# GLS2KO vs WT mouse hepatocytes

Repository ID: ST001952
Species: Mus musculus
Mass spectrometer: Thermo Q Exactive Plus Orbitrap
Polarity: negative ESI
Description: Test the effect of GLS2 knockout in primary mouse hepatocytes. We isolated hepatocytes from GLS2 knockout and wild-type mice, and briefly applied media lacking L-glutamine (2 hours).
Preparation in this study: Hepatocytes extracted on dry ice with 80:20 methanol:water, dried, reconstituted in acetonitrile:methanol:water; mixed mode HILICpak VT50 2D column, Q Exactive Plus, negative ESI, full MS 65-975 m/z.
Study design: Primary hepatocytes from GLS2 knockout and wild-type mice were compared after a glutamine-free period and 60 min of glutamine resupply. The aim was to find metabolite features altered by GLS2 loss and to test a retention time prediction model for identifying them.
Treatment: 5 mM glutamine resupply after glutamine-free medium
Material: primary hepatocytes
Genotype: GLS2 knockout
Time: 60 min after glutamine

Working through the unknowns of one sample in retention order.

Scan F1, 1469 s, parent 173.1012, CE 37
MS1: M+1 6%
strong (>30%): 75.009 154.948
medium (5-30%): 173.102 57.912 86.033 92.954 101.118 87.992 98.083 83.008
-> Composition C8H14NO3-; not identified further. What was isolated is the M+1 isotope of that ion.

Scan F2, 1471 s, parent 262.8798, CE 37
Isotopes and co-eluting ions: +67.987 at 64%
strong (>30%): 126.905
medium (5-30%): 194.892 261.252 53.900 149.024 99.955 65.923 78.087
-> Likely inorganic or metal-containing ion.

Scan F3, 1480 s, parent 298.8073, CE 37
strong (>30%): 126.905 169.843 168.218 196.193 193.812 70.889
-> Likely inorganic or metal-containing ion.
